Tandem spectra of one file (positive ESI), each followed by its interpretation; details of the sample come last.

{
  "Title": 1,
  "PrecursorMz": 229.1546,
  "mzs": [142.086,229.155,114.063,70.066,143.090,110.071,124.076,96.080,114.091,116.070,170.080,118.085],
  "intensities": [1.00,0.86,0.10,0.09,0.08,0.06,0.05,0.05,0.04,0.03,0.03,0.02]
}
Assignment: Tentatively Tmap, CC(C(=O)N1CCCC1C(=O)[O-])[N+](C)(C)C (C11H21N2O3, [M]+). It comes off at 0.3 min.
Fragment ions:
70.066 C4H8N+
96.080 C6H10N+
124.076 C7H10NO+
142.086 C7H12NO2+ (loss of C4H9NO)
229.155 C11H21N2O3+ precursor
Ranked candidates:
Tmap, CC(C(=O)N1CCCC1C(=O)[O-])[N+](C)(C)C as [M]+, p=0.67
C[N+](C)(C)CCC(=O)N1CCCC1C(=O)O as [M]+ (in silico), p=0.03
something else, p=0.30

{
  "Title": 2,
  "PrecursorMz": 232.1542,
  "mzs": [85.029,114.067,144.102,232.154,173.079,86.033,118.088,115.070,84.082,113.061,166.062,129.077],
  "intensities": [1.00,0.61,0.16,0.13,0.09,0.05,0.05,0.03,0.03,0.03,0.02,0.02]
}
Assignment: Ion formula C11H22NO4+; adduct and structure open. Likely class: Fatty Acyls. A better scan would help confirm this. It comes off at 0.6 min.
Fragment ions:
85.029 C4H5O2+
144.102 C7H14NO2+ (loss of C4H8O2)
232.154 C11H22NO4+ precursor

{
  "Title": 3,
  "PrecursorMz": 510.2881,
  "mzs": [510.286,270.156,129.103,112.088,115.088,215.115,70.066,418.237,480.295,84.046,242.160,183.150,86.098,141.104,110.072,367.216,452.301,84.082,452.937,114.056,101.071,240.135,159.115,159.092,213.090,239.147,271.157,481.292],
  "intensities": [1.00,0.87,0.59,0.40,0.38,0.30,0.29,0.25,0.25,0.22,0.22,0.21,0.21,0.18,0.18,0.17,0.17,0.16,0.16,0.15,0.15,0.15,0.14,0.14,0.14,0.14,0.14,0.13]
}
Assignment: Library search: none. No confident formula. Fragments with one fitting formula: 159.092 C10H11N2+, 129.103 C6H13N2O+, 101.071 C4H9N2O+, 70.066 C4H8N+. It comes off at 3.1 min.

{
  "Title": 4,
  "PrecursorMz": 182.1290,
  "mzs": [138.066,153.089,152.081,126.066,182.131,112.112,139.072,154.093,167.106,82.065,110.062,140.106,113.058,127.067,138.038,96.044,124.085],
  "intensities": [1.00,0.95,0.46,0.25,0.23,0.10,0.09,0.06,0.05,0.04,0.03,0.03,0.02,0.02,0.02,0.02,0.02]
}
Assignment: Likely formula C9H15N3O ([M+H]+, ion C9H16N3O+). A better scan would help confirm this. It comes off at 3.2 min.
Fragment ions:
112.112 C7H14N+ (loss of C2H2N2O)
126.066 C5H8N3O+ (loss of C4H8)
138.066 C6H8N3O+ (loss of C3H8)
152.081 C7H10N3O+ (loss of C2H6)
153.089 C7H11N3O+•
182.131 C9H16N3O+ precursor

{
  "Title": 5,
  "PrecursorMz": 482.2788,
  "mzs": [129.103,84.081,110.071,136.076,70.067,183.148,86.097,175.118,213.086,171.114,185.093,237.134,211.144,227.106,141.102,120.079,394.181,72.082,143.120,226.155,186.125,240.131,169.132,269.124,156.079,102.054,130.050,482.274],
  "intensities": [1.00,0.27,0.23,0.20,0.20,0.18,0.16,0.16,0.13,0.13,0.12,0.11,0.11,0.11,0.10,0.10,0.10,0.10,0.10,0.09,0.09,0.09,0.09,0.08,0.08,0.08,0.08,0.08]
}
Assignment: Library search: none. No confident formula. Fragments with one fitting formula: 141.102 C7H13N2O+, 136.076 C8H10NO+, 130.050 C5H8NO3+, 110.071 C5H8N3+, 102.054 C4H8NO2+, 84.081 C5H10N+. It comes off at 3.6 min.

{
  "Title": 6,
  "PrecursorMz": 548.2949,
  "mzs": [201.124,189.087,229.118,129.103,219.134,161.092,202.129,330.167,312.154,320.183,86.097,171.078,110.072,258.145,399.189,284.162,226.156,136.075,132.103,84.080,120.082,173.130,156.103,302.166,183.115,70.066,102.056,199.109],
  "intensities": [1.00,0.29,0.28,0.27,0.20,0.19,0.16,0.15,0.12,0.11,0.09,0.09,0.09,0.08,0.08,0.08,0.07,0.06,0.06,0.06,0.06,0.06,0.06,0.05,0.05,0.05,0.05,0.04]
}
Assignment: Likely formula C23H41N5O10 ([M+H]+, ion C23H42N5O10+). It comes off at 3.6 min.
Fragment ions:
84.080 C5H10N+
86.097 C5H12N+
102.056 C4H8NO2+
110.072 C5H8N3+
129.103 C6H13N2O+
136.075 C8H10NO+
161.092 C6H13N2O3+
189.087 C7H13N2O4+
219.134 C9H19N2O4+
229.118 C10H17N2O4+
258.145 C11H20N3O4+
302.166 C8H24N5O7+
312.154 C14H22N3O5+

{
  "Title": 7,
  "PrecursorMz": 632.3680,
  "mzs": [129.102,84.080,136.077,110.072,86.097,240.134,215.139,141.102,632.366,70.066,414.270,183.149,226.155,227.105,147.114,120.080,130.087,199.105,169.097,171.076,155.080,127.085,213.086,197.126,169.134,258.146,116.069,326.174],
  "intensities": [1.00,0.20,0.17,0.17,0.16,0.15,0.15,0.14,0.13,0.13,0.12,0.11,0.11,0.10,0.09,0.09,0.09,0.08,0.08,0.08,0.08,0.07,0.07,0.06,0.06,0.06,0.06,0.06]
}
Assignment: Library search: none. No confident formula. Fragments with one fitting formula: 171.076 C7H11N2O3+, 169.134 C9H17N2O+, 169.097 C8H13N2O2+, 130.087 C6H12NO2+, 129.102 C6H13N2O+, 120.080 C8H10N+, 86.097 C5H12N+, 84.080 C5H10N+, 70.066 C4H8N+. It comes off at 3.7 min.

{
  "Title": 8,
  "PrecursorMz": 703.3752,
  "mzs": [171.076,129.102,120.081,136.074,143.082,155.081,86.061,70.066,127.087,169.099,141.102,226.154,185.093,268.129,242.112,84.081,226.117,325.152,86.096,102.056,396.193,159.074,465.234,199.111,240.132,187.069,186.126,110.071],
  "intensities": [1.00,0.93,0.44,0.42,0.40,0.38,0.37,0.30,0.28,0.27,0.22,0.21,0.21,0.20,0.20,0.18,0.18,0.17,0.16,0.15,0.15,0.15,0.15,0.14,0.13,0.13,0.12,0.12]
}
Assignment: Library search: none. No confident formula. Fragments with one fitting formula: 171.076 C7H11N2O3+, 143.082 C6H11N2O2+, 129.102 C6H13N2O+, 127.087 C6H11N2O+, 120.081 C8H10N+, 110.071 C5H8N3+, 102.056 C4H8NO2+, 86.096 C5H12N+, 84.081 C5H10N+, 70.066 C4H8N+. It comes off at 3.7 min.

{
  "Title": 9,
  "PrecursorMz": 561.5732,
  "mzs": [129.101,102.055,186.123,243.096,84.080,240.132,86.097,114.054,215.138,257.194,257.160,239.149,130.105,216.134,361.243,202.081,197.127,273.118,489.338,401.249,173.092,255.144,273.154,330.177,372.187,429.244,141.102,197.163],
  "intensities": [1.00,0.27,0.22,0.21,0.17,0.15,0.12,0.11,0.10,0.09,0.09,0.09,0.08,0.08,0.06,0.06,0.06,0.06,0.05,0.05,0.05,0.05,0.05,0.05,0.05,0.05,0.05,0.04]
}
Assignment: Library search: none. No confident formula. Fragments with one fitting formula: 173.092 C7H13N2O3+, 114.054 C5H8NO2+, 102.055 C4H8NO2+, 86.097 C5H12N+, 84.080 C5H10N+. It comes off at 3.7 min.

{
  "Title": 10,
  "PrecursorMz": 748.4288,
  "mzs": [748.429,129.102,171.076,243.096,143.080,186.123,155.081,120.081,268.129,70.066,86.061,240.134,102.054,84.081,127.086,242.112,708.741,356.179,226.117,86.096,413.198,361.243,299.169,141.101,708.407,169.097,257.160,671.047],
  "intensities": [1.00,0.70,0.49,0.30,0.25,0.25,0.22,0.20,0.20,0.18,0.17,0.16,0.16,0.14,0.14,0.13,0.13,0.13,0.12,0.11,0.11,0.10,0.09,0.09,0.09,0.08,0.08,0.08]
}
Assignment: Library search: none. No confident formula. Fragments with one fitting formula: 155.081 C7H11N2O2+, 129.102 C6H13N2O+, 120.081 C8H10N+, 102.054 C4H8NO2+, 84.081 C5H10N+, 70.066 C4H8N+. It comes off at 3.8 min.

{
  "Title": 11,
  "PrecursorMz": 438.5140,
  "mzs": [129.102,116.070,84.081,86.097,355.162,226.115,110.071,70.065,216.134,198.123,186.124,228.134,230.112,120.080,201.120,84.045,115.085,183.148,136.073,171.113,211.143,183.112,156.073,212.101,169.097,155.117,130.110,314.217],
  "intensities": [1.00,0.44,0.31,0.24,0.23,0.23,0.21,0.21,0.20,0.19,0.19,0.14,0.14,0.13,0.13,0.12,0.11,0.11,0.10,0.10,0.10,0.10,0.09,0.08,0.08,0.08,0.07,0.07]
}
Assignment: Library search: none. No confident formula. Fragments with one fitting formula: 169.097 C8H13N2O2+, 129.102 C6H13N2O+, 116.070 C5H10NO2+, 110.071 C5H8N3+, 86.097 C5H12N+, 84.081 C5H10N+, 84.045 C4H6NO+, 70.065 C4H8N+. It comes off at 3.8 min.

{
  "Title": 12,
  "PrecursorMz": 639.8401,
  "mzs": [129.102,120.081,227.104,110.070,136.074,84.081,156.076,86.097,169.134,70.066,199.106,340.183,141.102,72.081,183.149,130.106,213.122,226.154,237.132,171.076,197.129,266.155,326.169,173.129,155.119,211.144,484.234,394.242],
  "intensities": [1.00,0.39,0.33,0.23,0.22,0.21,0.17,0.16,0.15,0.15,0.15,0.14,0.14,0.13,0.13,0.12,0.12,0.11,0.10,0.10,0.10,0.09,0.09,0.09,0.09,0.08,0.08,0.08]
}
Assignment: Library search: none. No confident formula. Fragments with one fitting formula: 173.129 C8H17N2O2+, 171.076 C7H11N2O3+, 169.134 C9H17N2O+, 129.102 C6H13N2O+, 120.081 C8H10N+, 84.081 C5H10N+, 72.081 C4H10N+. It comes off at 3.9 min.

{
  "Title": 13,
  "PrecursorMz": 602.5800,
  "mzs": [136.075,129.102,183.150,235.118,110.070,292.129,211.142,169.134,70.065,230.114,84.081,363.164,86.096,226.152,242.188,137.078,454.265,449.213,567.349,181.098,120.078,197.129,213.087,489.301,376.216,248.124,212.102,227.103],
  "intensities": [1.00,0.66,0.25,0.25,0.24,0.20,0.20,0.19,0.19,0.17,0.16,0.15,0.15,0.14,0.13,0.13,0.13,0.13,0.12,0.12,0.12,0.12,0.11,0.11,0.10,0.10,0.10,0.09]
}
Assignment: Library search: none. No confident formula. Fragments with one fitting formula: 169.134 C9H17N2O+, 129.102 C6H13N2O+, 84.081 C5H10N+, 70.065 C4H8N+. It comes off at 3.9 min.

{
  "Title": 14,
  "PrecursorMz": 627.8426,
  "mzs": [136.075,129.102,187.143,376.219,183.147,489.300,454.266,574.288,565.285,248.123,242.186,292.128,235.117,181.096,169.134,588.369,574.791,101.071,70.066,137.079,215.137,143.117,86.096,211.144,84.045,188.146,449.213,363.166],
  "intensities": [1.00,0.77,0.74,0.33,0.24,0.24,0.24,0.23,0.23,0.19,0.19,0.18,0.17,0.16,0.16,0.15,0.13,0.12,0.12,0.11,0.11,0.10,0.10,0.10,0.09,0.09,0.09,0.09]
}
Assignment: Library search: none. No confident formula. Fragments with one fitting formula: 169.134 C9H17N2O+, 129.102 C6H13N2O+, 101.071 C4H9N2O+, 86.096 C5H12N+, 84.045 C4H6NO+. It comes off at 3.9 min.

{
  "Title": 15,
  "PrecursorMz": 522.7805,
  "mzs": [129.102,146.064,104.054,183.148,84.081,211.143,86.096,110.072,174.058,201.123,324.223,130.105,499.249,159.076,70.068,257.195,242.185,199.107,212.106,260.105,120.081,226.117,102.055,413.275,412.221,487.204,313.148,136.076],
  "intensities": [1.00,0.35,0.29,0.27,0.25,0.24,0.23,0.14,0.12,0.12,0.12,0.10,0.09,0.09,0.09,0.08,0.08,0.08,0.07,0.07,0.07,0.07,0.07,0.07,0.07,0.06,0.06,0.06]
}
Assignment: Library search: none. No confident formula. Fragments with one fitting formula: 159.076 C6H11N2O3+, 120.081 C8H10N+, 102.055 C4H8NO2+, 86.096 C5H12N+, 84.081 C5H10N+. It comes off at 4.0 min.

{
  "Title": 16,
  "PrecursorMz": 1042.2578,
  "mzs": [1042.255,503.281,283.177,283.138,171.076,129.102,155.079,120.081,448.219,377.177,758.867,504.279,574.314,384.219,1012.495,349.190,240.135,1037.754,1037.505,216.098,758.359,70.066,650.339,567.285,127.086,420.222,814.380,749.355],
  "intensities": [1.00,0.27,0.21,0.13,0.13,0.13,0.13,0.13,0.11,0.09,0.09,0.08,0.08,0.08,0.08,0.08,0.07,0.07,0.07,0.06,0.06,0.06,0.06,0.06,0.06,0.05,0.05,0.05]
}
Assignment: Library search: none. No confident formula. Fragments with one fitting formula: 129.102 C6H13N2O+, 120.081 C8H10N+. It comes off at 4.1 min.

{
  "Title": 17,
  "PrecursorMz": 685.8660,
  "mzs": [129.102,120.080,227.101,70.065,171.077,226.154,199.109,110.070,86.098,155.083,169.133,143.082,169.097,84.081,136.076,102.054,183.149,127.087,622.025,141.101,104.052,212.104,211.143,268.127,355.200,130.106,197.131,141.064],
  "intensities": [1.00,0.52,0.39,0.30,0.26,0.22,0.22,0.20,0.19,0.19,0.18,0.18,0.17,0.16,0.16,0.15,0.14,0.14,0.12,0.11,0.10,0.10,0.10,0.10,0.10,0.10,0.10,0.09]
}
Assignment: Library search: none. No confident formula. Fragments with one fitting formula: 171.077 C7H11N2O3+, 136.076 C8H10NO+, 127.087 C6H11N2O+, 120.080 C8H10N+, 84.081 C5H10N+, 70.065 C4H8N+. It comes off at 4.2 min.

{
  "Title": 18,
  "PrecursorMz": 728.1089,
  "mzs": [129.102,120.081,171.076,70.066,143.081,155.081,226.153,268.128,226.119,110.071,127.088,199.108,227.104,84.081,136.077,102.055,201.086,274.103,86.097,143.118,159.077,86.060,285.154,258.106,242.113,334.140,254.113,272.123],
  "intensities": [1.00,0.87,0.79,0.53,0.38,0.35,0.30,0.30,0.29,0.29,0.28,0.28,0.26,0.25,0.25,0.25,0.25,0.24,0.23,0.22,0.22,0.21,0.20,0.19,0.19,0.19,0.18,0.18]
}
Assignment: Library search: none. No confident formula. Fragments with one fitting formula: 159.077 C6H11N2O3+, 143.118 C7H15N2O+, 143.081 C6H11N2O2+, 129.102 C6H13N2O+, 120.081 C8H10N+, 110.071 C5H8N3+, 102.055 C4H8NO2+, 86.097 C5H12N+, 86.060 C4H8NO+, 84.081 C5H10N+. It comes off at 4.2 min.

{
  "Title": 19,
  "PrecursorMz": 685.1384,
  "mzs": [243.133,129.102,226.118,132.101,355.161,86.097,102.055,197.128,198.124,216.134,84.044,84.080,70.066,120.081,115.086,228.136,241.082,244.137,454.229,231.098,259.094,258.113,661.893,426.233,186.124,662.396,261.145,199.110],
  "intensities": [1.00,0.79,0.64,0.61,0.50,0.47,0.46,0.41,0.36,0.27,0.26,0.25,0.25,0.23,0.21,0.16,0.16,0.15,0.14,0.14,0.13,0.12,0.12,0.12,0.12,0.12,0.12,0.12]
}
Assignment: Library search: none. No confident formula. Fragments with one fitting formula: 120.081 C8H10N+, 102.055 C4H8NO2+, 86.097 C5H12N+, 84.080 C5H10N+, 84.044 C4H6NO+, 70.066 C4H8N+. It comes off at 4.2 min.

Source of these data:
Source given for the study: food metagenome
Acquired on: maXis
Method: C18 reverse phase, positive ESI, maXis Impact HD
Extract: ethanol-water
Material: food
Project: GFOP - Food - Plate1-26;28
Repository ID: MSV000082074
